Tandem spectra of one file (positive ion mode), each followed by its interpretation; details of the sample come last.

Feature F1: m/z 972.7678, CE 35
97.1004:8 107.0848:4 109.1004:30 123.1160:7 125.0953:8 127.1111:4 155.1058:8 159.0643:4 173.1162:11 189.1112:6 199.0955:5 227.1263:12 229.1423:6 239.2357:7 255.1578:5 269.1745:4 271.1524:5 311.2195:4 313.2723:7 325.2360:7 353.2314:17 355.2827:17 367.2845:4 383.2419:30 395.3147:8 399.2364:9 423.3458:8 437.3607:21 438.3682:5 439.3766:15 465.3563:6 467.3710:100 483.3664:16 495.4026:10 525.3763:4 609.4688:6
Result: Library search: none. No formula scored well. Elutes at 97 s.

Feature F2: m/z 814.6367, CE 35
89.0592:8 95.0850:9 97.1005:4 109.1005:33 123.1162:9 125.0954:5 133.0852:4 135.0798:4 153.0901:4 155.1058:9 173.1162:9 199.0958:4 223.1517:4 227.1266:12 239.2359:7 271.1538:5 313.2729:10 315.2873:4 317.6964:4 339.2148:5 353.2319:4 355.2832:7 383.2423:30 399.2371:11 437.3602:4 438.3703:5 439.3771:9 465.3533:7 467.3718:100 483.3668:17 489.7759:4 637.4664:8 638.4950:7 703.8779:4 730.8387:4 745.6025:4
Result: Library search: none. No formula scored well. Elutes at 97 s.

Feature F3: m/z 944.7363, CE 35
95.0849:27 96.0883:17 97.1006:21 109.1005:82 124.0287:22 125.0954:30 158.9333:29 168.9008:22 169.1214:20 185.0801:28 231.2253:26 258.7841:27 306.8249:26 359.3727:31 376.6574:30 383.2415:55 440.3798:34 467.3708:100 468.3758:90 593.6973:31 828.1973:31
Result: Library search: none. No formula scored well. Elutes at 97 s.

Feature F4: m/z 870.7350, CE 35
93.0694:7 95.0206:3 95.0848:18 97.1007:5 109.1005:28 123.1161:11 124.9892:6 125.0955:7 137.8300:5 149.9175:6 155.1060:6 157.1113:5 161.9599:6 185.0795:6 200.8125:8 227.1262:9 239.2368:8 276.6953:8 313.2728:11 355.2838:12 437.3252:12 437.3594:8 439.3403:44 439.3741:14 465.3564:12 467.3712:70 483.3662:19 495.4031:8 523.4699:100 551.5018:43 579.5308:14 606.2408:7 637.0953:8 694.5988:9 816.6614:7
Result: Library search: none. No formula scored well. Elutes at 98 s.

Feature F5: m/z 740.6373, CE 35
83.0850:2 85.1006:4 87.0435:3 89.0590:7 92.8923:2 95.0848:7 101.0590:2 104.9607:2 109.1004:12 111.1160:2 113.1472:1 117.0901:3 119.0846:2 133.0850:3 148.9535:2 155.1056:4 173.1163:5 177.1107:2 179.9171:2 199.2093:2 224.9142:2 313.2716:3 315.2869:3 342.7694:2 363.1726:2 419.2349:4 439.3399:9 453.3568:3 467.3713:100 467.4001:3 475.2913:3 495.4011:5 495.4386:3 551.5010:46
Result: Tentative composition C44H86NO7+. Elutes at 98 s.
Annotated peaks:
551.5010 C35H67O4+
495.4011 C30H55O5+
467.3713 C28H51O5+
439.3399 C26H47O5+
173.1163 C9H17O3+
109.1004 C8H13+
95.0848 C7H11+
85.1006 C6H13+

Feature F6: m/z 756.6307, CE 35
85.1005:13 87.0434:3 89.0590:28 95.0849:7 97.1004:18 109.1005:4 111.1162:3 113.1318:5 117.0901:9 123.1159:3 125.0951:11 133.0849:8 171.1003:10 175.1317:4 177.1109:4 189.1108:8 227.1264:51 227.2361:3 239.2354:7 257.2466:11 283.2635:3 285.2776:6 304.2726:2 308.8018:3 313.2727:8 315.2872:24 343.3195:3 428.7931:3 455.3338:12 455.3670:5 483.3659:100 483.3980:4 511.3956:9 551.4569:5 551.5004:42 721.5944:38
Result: Tentative composition C44H86NO8+. Elutes at 99 s.
Annotated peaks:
721.5944 C44H81O7+
551.5004 C35H67O4+
511.3956 C30H55O6+
483.3659 C28H51O6+
455.3338 C26H47O6+
315.2872 C19H39O3+
313.2727 C19H37O3+
285.2776 C18H37O2+
257.2466 C16H33O2+
239.2354 C16H31O+
227.1264 C12H19O4+
189.1108 C9H17O4+
171.1003 C9H15O3+
125.0951 C8H13O+
117.0901 C6H13O2+
113.1318 C8H17+
97.1004 C7H13+
95.0849 C7H11+
85.1005 C6H13+

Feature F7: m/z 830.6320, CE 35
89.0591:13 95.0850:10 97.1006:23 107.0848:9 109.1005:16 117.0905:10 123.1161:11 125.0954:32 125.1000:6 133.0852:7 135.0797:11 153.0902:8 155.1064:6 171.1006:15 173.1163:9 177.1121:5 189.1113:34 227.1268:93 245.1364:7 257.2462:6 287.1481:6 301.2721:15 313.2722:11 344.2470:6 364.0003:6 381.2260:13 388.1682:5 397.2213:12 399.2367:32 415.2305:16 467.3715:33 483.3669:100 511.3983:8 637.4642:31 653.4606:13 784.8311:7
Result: Tentative composition C46H88NO11+. Elutes at 99 s.
Annotated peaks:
483.3669 C28H51O6+
467.3715 C28H51O5+
415.2305 C21H35O8+
399.2367 C21H35O7+
397.2213 C24H31NO4+•
381.2260 C21H33O6+
313.2722 C19H37O3+
301.2721 C18H37O3+
287.1481 C14H23O6+
257.2462 C16H33O2+
245.1364 C12H21O5+
227.1268 C12H19O4+
189.1113 C9H17O4+
173.1163 C9H17O3+
171.1006 C9H15O3+
155.1064 C9H15O2+
153.0902 C9H13O2+
135.0797 C9H11O+
125.0954 C8H13O+
123.1161 C9H15+
117.0905 C6H13O2+
109.1005 C8H13+
107.0848 C8H11+
97.1006 C7H13+
95.0850 C7H11+

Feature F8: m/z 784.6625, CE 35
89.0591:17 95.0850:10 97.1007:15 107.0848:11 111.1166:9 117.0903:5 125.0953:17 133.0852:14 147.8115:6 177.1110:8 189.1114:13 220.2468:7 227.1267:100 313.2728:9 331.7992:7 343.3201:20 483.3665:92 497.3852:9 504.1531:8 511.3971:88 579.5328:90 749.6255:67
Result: Tentative composition C46H90NO8+. Elutes at 99 s.
Annotated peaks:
749.6255 C46H85O7+
579.5328 C37H71O4+
511.3971 C30H55O6+
483.3665 C28H51O6+
313.2728 C19H37O3+
227.1267 C12H19O4+
189.1114 C9H17O4+
125.0953 C8H13O+
117.0903 C6H13O2+
111.1166 C8H15+
107.0848 C8H11+
97.1007 C7H13+
95.0850 C7H11+

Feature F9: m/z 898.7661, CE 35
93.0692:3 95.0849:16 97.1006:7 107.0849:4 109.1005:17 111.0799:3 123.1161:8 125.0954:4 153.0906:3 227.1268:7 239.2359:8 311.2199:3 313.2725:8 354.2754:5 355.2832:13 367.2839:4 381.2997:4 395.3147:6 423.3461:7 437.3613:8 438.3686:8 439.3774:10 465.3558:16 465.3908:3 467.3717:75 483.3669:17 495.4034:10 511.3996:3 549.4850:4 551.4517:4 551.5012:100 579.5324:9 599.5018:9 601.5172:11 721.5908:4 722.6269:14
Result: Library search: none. No formula scored well. Elutes at 101 s.

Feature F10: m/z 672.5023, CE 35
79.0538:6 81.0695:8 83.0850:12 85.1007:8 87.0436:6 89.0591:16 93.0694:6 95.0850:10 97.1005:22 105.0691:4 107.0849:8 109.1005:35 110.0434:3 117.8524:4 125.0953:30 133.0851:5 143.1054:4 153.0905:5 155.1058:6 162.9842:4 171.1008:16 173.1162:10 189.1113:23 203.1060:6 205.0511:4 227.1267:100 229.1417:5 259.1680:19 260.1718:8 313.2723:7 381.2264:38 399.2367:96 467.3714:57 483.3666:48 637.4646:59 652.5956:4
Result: Tentative composition C37H70NO9+. Elutes at 103 s.
Annotated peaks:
637.4646 C37H65O8+
483.3666 C28H51O6+
467.3714 C28H51O5+
399.2367 C21H35O7+
313.2723 C19H37O3+
259.1680 C17H23O2+
229.1417 C12H21O4+
227.1267 C12H19O4+
203.1060 C13H15O2+
189.1113 C9H17O4+
173.1162 C9H17O3+
171.1008 C9H15O3+
155.1058 C9H15O2+
153.0905 C9H13O2+
125.0953 C8H13O+
109.1005 C8H13+
107.0849 C8H11+
105.0691 C8H9+
97.1005 C7H13+
95.0850 C7H11+
93.0694 C7H9+
87.0436 C4H7O2+
85.1007 C6H13+
83.0850 C6H11+
81.0695 C6H9+
79.0538 C6H7+

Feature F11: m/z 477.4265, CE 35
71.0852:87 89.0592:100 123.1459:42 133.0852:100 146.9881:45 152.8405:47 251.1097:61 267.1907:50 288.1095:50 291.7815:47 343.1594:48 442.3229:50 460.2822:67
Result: Tentative composition C31H57O3+. A better scan would help confirm this. Elutes at 104 s.

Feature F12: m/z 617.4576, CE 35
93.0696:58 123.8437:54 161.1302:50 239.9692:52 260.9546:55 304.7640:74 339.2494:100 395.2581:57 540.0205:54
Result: Ion formula C32H66NaO9+; adduct and structure open. This ion alone may not settle the call. Much of the strong signal is not assigned to this ion. Elutes at 105 s.

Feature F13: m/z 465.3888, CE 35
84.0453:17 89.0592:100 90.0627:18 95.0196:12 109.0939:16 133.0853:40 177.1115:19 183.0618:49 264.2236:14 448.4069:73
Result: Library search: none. No formula scored well. The spectrum may be mixed. Elutes at 106 s.

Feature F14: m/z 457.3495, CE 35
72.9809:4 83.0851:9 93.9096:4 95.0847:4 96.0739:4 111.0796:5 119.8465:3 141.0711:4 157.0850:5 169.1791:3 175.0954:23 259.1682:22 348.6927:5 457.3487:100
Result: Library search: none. Formula candidates: C26H49O6+ (score 0.10, explains 43%). Elutes at 106 s.

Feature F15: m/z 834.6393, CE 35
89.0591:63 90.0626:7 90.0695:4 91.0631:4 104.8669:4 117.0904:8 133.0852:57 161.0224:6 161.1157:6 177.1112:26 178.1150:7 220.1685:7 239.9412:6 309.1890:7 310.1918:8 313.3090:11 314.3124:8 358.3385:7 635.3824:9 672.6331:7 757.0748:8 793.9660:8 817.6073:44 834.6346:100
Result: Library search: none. No formula scored well. Elutes at 111 s.

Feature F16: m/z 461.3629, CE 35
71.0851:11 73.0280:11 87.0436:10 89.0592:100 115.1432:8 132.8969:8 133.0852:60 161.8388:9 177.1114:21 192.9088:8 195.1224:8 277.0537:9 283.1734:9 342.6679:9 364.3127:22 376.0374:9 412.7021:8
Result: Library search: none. No formula scored well. Elutes at 112 s.

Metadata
Species: Homo sapiens
Acquired on: Obitrap ID-X Tribrid
Clinical group: deceased body donor
Material: tibial bone
Time: 790 days post-mortem
Decomposition stage: Skeletonised
Method: HILIC, positive ESI, metabolomics
Study: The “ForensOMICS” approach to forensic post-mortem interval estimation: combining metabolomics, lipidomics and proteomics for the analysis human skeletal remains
